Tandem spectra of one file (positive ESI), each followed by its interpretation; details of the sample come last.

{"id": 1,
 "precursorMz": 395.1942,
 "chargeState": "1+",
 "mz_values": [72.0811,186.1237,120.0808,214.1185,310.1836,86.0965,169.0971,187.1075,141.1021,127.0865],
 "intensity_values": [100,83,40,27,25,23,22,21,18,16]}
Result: [M+H]+ of C18H26N4O6; a weak lead is Asn-Val-Tyr, CC(C)C(NC(=O)C(N)CC(N)=O)C(=O)NC(Cc1ccc(O)cc1)C(=O)O or something close to it. (p = 0.51). Retention time: 71 s.
Structure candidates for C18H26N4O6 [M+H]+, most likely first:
  0.51 Asn-Val-Tyr, CC(C)C(NC(=O)C(N)CC(N)=O)C(=O)NC(Cc1ccc(O)cc1)C(=O)O
  0.04 Val-Asn-Tyr, CC(C)C(N)C(=O)NC(CC(N)=O)C(=O)NC(Cc1ccc(O)cc1)C(=O)O
  0.45 other
Peak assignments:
  m/z 72.0811 C4H10N+
  m/z 86.0965 C5H12N+
  m/z 127.0865 C6H11N2O+
  m/z 141.1021 C7H13N2O+
  m/z 169.0971 C8H13N2O2+
  m/z 186.1237 C8H16N3O2+
  m/z 187.1075 C8H15N2O3+
  m/z 214.1185 C9H16N3O3+ (loss of C9H11NO3)

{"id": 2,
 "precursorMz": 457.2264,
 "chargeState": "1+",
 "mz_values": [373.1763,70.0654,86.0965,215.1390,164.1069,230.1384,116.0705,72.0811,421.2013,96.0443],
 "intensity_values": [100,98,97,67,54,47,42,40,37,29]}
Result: Small ions: 116.0705 C5H10NO2+, 86.0965 C5H12N+, 72.0811 C4H10N+, 70.0654 C4H8N+. Possible markers: 86.0965 (leucine or isoleucine immonium), 70.0654 (proline immonium). No formula scored well. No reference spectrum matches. Retention time: 66 s.

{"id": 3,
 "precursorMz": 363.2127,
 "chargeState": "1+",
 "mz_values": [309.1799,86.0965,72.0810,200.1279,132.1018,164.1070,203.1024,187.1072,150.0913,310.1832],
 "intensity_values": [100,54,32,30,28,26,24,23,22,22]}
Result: C16H31N2O7+; most likely C16H30N2O7 as [M+H]+. No structure assigned. (p = 0.77). Retention time: 69 s.
Peak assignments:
  m/z 72.0810 C4H10N+
  m/z 86.0965 C5H12N+
  m/z 132.1018 C6H14NO2+
  m/z 150.0913 C9H12NO+
  m/z 164.1070 C10H14NO+ (loss of C6H17NO6)
  m/z 187.1072 C8H15N2O3+ (loss of C8H16O4)
  m/z 200.1279 C10H18NO3+ (loss of C6H13NO4)
  m/z 203.1024 C8H15N2O4+ (loss of C8H16O3)
  m/z 309.1799 C16H25N2O4+ (loss of 3 H2O)

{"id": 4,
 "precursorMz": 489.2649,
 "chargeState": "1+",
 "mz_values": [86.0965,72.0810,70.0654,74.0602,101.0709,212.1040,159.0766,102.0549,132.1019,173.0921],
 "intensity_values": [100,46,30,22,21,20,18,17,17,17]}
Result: C20H37N6O8+; most likely C20H36N6O8 as [M+H]+. No structure assigned. This scan alone may not settle the call. (p = 0.70). Retention time: 68 s.
Peak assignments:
  m/z 70.0654 C4H8N+
  m/z 72.0810 C4H10N+
  m/z 74.0602 C3H8NO+
  m/z 86.0965 C5H12N+
  m/z 101.0709 C4H9N2O+
  m/z 102.0549 C4H8NO2+
  m/z 132.1019 C6H14NO2+
  m/z 159.0766 C6H11N2O3+
  m/z 173.0921 C7H13N2O3+

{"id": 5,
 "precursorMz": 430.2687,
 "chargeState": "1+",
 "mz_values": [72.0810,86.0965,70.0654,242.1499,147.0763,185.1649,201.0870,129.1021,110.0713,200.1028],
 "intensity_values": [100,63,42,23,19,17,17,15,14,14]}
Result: Small ions: 147.0763 C5H11N2O3+, 86.0965 C5H12N+, 72.0810 C4H10N+, 70.0654 C4H8N+. Possible markers: 86.0965 (leucine or isoleucine immonium), 70.0654 (proline immonium). Candidate ion formulas, none certain: C24H36N3O4+ (100% of fragment height). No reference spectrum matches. Retention time: 73 s.

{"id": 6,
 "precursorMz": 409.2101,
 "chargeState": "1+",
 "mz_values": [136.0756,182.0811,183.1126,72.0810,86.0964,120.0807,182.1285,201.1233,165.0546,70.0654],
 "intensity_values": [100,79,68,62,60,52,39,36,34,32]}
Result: [M+H]+ of C19H28N4O6; a weak lead is Leu-Asn-Tyr, CC(C)CC(N)C(=O)NC(CC(N)=O)C(=O)NC(Cc1ccc(O)cc1)C(=O)O or something close to it. (p = 0.51). Retention time: 68 s.
Peak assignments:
  m/z 70.0654 C4H8N+
  m/z 72.0810 C4H10N+
  m/z 86.0964 C5H12N+
  m/z 136.0756 C8H10NO+
  m/z 165.0546 C9H9O3+
  m/z 182.0811 C9H12NO3+
  m/z 182.1285 C9H16N3O+
  m/z 183.1126 C9H15N2O2+
  m/z 201.1233 C9H17N2O3+

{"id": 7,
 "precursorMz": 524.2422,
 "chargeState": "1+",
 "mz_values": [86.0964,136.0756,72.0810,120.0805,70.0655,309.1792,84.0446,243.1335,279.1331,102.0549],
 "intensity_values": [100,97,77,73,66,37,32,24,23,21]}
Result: Small ions: 102.0549 C4H8NO2+, 86.0964 C5H12N+, 84.0446 C4H6NO+, 72.0810 C4H10N+, 70.0655 C4H8N+. Possible markers: 86.0964 (leucine or isoleucine immonium), 84.0446 (glutamate or glutamine fragment), 70.0655 (proline immonium). No formula scored well. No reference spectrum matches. Retention time: 72 s.

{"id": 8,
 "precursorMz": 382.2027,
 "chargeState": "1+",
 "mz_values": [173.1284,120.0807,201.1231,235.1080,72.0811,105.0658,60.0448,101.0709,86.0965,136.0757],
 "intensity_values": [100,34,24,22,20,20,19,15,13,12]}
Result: Small ions: 105.0658 C3H9N2O2+, 101.0709 C4H9N2O+, 86.0965 C5H12N+, 72.0811 C4H10N+, 60.0448 C2H6NO+. No formula scored well. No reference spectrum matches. Retention time: 67 s.

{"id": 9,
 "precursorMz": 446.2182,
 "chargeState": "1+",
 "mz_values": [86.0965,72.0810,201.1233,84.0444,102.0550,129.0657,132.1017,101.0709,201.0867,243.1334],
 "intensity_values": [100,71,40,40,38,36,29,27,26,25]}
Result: Small ions: 129.0657 C5H9N2O2+, 102.0550 C4H8NO2+, 101.0709 C4H9N2O+, 86.0965 C5H12N+, 84.0444 C4H6NO+, 72.0810 C4H10N+. Possible markers: 86.0965 (leucine or isoleucine immonium), 84.0444 (glutamate or glutamine fragment). Candidate ion formulas, none certain: C25H28N5O3+ (96% of fragment height). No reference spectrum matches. Retention time: 69 s.

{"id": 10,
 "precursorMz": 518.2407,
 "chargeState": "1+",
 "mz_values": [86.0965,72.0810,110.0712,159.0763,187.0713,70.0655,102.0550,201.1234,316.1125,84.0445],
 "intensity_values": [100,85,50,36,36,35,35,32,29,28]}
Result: Small ions: 159.0763 C6H11N2O3+, 102.0550 C4H8NO2+, 86.0965 C5H12N+, 84.0445 C4H6NO+, 72.0810 C4H10N+, 70.0655 C4H8N+. Possible markers: 86.0965 (leucine or isoleucine immonium), 84.0445 (glutamate or glutamine fragment), 70.0655 (proline immonium). No formula scored well. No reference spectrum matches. Retention time: 72 s.

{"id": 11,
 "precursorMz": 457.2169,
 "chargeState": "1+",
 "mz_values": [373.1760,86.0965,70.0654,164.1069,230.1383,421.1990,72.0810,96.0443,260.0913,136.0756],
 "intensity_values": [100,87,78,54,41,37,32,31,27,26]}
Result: Ion formula probably C21H33N2O9+. (p = 0.64). Retention time: 71 s.
Structure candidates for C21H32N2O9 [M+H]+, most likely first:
  0.10 CCC(C)C(NC1(CO)OCC(O)C(O)C1O)C(=O)NC(Cc1ccc(O)cc1)C(=O)O
  0.90 other
Peak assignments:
  m/z 70.0654 C4H8N+
  m/z 72.0810 C4H10N+
  m/z 86.0965 C5H12N+
  m/z 96.0443 C5H6NO+
  m/z 136.0756 C8H10NO+
  m/z 164.1069 C10H14NO+
  m/z 230.1383 C11H20NO4+
  m/z 373.1760 C20H25N2O5+ (loss of CH8O4)
  m/z 421.1990 C21H29N2O7+ (loss of 2 H2O)

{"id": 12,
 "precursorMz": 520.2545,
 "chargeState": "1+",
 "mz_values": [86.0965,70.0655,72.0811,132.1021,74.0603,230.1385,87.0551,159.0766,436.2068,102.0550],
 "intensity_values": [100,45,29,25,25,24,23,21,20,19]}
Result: Small ions: 132.1021 C6H14NO2+, 102.0550 C4H8NO2+, 87.0551 C3H7N2O+, 86.0965 C5H12N+, 74.0603 C3H8NO+, 72.0811 C4H10N+, 70.0655 C4H8N+. Possible markers: 86.0965 (leucine or isoleucine immonium), 70.0655 (proline immonium). No formula scored well. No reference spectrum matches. Retention time: 66 s.

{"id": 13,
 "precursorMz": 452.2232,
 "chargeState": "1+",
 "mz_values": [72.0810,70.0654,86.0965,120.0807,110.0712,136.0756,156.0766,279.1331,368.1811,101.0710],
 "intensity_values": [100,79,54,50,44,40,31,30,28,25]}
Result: Small ions: 101.0710 C4H9N2O+, 86.0965 C5H12N+, 72.0810 C4H10N+, 70.0654 C4H8N+. Possible markers: 86.0965 (leucine or isoleucine immonium), 70.0654 (proline immonium). No formula scored well. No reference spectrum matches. Retention time: 74 s.

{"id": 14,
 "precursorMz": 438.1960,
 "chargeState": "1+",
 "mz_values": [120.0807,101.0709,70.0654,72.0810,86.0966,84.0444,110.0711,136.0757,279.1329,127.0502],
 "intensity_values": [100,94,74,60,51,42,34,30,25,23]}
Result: Small ions: 127.0502 C5H7N2O2+, 101.0709 C4H9N2O+, 86.0966 C5H12N+, 84.0444 C4H6NO+, 72.0810 C4H10N+, 70.0654 C4H8N+. Possible markers: 86.0966 (leucine or isoleucine immonium), 84.0444 (glutamate or glutamine fragment), 70.0654 (proline immonium). No formula scored well. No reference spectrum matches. Retention time: 71 s.

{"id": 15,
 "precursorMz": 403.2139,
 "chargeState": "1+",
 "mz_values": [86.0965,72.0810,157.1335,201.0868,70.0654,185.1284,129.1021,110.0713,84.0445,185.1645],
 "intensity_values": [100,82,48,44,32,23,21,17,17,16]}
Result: Small ions: 86.0965 C5H12N+, 84.0445 C4H6NO+, 72.0810 C4H10N+, 70.0654 C4H8N+. Possible markers: 86.0965 (leucine or isoleucine immonium), 84.0445 (glutamate or glutamine fragment), 70.0654 (proline immonium). No formula scored well. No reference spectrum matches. Retention time: 67 s.

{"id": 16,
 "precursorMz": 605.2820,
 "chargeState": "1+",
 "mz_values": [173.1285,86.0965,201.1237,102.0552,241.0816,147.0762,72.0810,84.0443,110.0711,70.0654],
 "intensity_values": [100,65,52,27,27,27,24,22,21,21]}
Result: Small ions: 147.0762 C5H11N2O3+, 102.0552 C4H8NO2+, 86.0965 C5H12N+, 84.0443 C4H6NO+, 72.0810 C4H10N+, 70.0654 C4H8N+. Possible markers: 86.0965 (leucine or isoleucine immonium), 84.0443 (glutamate or glutamine fragment), 70.0654 (proline immonium). No formula scored well. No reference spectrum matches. Retention time: 73 s.

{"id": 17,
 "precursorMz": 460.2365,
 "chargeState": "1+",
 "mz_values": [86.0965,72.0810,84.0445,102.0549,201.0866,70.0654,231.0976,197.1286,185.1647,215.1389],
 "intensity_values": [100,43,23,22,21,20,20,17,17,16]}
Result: C19H34N5O8+; most likely C19H33N5O8 as [M+H]+. No structure assigned. (p = 0.83). Retention time: 65 s.
Peak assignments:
  m/z 70.0654 C4H8N+
  m/z 72.0810 C4H10N+
  m/z 84.0445 C4H6NO+
  m/z 86.0965 C5H12N+
  m/z 102.0549 C4H8NO2+
  m/z 185.1647 C10H21N2O+
  m/z 197.1286 C10H17N2O2+
  m/z 201.0866 C8H13N2O4+
  m/z 215.1389 C10H19N2O3+
  m/z 231.0976 C9H15N2O5+

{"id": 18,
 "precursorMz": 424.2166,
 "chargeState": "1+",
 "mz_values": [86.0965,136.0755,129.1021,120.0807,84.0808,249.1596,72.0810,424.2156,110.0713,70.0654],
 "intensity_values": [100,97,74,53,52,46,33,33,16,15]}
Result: Small ions: 86.0965 C5H12N+, 84.0808 C5H10N+, 72.0810 C4H10N+, 70.0654 C4H8N+. Possible markers: 86.0965 (leucine or isoleucine immonium), 84.0808 (lysine or pipecolate immonium), 70.0654 (proline immonium). No formula scored well. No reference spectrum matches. Retention time: 69 s.

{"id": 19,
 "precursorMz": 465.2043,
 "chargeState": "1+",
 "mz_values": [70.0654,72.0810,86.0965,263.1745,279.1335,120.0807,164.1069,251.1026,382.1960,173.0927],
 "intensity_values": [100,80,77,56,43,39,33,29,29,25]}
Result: Small ions: 86.0965 C5H12N+, 72.0810 C4H10N+, 70.0654 C4H8N+. Possible markers: 86.0965 (leucine or isoleucine immonium), 70.0654 (proline immonium). Candidate ion formulas, none certain: C23H33N2O6S+ (92% of fragment height). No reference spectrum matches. Retention time: 73 s.

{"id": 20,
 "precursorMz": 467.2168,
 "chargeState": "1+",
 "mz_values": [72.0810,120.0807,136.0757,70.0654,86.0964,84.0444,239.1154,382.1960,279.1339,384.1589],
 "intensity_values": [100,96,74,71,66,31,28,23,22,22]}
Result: Small ions: 86.0964 C5H12N+, 84.0444 C4H6NO+, 72.0810 C4H10N+, 70.0654 C4H8N+. Possible markers: 86.0964 (leucine or isoleucine immonium), 84.0444 (glutamate or glutamine fragment), 70.0654 (proline immonium). No formula scored well. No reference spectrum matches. Retention time: 71 s.

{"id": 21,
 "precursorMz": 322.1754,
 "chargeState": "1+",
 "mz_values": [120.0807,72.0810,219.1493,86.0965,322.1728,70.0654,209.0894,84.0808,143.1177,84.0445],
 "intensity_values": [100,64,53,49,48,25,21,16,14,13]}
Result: C14H25N3NaO4+; most likely C14H25N3O4 as [M+Na]+. No structure assigned. This ion alone may not settle the call. (p = 0.76). Retention time: 67 s.
Peak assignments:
  m/z 70.0654 C4H8N+
  m/z 72.0810 C4H10N+
  m/z 84.0445 C4H6NO+
  m/z 84.0808 C5H10N+
  m/z 86.0965 C5H12N+
  m/z 143.1177 C7H15N2O+ (loss of C7H10NNaO3)
  m/z 209.0894 C8H14N2NaO3+ (loss of C6H11NO)
  m/z 219.1493 C13H19N2O+ (loss of CH6NNaO3)
  m/z 322.1728 C14H25N3NaO4+ (precursor)

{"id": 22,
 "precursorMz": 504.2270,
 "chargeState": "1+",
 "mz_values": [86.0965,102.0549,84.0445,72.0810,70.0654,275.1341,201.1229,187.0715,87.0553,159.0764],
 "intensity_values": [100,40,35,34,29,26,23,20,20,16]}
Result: C20H34N5O10+; most likely C20H33N5O10 as [M+H]+. No structure assigned. (p = 0.73). Retention time: 69 s.
Peak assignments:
  m/z 70.0654 C4H8N+
  m/z 72.0810 C4H10N+
  m/z 84.0445 C4H6NO+
  m/z 86.0965 C5H12N+
  m/z 87.0553 C3H7N2O+
  m/z 102.0549 C4H8NO2+
  m/z 159.0764 C6H11N2O3+
  m/z 187.0715 C7H11N2O4+
  m/z 201.1229 C9H17N2O3+
  m/z 275.1341 C10H19N4O5+

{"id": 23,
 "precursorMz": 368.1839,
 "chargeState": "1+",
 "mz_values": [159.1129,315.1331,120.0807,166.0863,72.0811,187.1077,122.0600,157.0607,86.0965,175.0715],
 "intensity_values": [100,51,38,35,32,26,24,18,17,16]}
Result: [M+H]+ of C17H25N3O6; a weak lead is Ser-Val-Tyr, CC(C)C(NC(=O)C(N)CO)C(=O)NC(Cc1ccc(O)cc1)C(=O)O or something close to it. (p = 0.52). Retention time: 71 s.
Structure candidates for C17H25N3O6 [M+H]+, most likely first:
  0.28 Ser-Val-Tyr, CC(C)C(NC(=O)C(N)CO)C(=O)NC(Cc1ccc(O)cc1)C(=O)O
  0.05 Val-Ser-Tyr, CC(C)C(N)C(=O)NC(CO)C(=O)NC(Cc1ccc(O)cc1)C(=O)O
  0.67 other
Peak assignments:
  m/z 72.0811 C4H10N+
  m/z 86.0965 C5H12N+
  m/z 122.0600 C7H8NO+
  m/z 157.0607 C6H9N2O3+
  m/z 159.1129 C7H15N2O2+
  m/z 166.0863 C9H12NO2+
  m/z 175.0715 C6H11N2O4+ (loss of C11H15NO2)
  m/z 187.1077 C8H15N2O3+ (loss of C9H11NO3)
  m/z 315.1331 C17H19N2O4+ (loss of 2 H2O + NH3)

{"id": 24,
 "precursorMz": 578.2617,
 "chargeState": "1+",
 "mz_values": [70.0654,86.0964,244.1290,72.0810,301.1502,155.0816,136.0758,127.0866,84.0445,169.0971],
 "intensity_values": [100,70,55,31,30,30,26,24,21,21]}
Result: Small ions: 86.0964 C5H12N+, 84.0445 C4H6NO+, 72.0810 C4H10N+, 70.0654 C4H8N+. Possible markers: 86.0964 (leucine or isoleucine immonium), 84.0445 (glutamate or glutamine fragment), 70.0654 (proline immonium). No formula scored well. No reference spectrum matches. Retention time: 73 s.

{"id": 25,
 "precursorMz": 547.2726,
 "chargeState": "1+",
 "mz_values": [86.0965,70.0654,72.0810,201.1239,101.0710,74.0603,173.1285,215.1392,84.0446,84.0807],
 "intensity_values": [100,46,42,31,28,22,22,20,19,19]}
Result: Small ions: 101.0710 C4H9N2O+, 86.0965 C5H12N+, 84.0807 C5H10N+, 84.0446 C4H6NO+, 74.0603 C3H8NO+, 72.0810 C4H10N+, 70.0654 C4H8N+. Possible markers: 86.0965 (leucine or isoleucine immonium), 84.0807 (lysine or pipecolate immonium), 84.0446 (glutamate or glutamine fragment). No formula scored well. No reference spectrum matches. Retention time: 71 s.

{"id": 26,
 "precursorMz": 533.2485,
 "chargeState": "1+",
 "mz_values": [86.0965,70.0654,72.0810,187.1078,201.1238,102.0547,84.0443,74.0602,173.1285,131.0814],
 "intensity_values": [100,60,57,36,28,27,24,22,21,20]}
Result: Small ions: 131.0814 C5H11N2O2+, 102.0547 C4H8NO2+, 86.0965 C5H12N+, 84.0443 C4H6NO+, 74.0602 C3H8NO+, 72.0810 C4H10N+, 70.0654 C4H8N+. Possible markers: 86.0965 (leucine or isoleucine immonium), 84.0443 (glutamate or glutamine fragment), 70.0654 (proline immonium). Candidate ion formulas, none certain: C27H37N2O9+ (100% of fragment height). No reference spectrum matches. Retention time: 75 s.

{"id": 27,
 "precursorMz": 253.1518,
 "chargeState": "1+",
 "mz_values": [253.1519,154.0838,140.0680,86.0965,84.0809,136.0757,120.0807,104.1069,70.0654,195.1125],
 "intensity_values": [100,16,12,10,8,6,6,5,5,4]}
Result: Ion formula probably C11H22N2NaO3+. (p = 0.53). Retention time: 73 s.
Peak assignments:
  m/z 70.0654 C4H8N+ (loss of C7H14NNaO3)
  m/z 84.0809 C5H10N+ (loss of C6H12NNaO3)
  m/z 86.0965 C5H12N+ (loss of C6H10NNaO3)
  m/z 104.1069 C5H14NO+ (loss of C6H8NNaO2)
  m/z 136.0757 C8H10NO+ (loss of C3H12NNaO2)
  m/z 140.0680 C5H11NNaO2+ (loss of C6H11NO)
  m/z 154.0838 C6H13NNaO2+ (loss of C5H9NO)
  m/z 253.1519 C11H22N2NaO3+ (precursor)

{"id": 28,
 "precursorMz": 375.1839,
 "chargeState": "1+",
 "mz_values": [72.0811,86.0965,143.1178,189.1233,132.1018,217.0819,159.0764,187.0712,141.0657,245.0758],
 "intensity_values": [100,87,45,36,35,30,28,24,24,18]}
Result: Small ions: 159.0764 C6H11N2O3+, 141.0657 C6H9N2O2+, 86.0965 C5H12N+, 72.0811 C4H10N+. Possible markers: 86.0965 (leucine or isoleucine immonium). No formula scored well. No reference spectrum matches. Retention time: 72 s.

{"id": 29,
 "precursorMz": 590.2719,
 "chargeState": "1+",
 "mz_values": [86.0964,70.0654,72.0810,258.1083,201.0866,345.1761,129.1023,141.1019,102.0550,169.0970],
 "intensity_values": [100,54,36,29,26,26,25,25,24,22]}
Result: Small ions: 102.0550 C4H8NO2+, 86.0964 C5H12N+, 72.0810 C4H10N+, 70.0654 C4H8N+. Possible markers: 70.0654 (proline immonium). No formula scored well. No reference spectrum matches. Retention time: 75 s.

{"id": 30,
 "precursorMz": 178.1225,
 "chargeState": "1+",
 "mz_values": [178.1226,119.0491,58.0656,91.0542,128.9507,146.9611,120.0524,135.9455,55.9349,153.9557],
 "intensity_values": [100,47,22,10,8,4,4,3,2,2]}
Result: [M]+ of C11H16NO, probably trimethyl(phenacyl)azanium, C[N+](C)(C)CC(=O)c1ccccc1. (p = 0.76). Retention time: 75 s.
Structure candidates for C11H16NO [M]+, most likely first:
  0.76 trimethyl(phenacyl)azanium, C[N+](C)(C)CC(=O)c1ccccc1
  0.24 other
Peak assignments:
  m/z 58.0656 C3H8N+ dimethyliminium
  m/z 91.0542 C7H7+ (loss of C4H9NO)
  m/z 119.0491 C8H7O+ from *CC(=O)c1ccccc1
  m/z 178.1226 C11H16NO+ (precursor)

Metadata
Sample origin: Mus musculus
Acquired on: Q Exactive
Preparation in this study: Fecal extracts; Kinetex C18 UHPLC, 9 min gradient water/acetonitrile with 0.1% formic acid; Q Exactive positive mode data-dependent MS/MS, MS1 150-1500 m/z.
Sample: strain: C57BL/6N; material: feces; method: C18 UHPLC, Q Exactive, positive mode
Study: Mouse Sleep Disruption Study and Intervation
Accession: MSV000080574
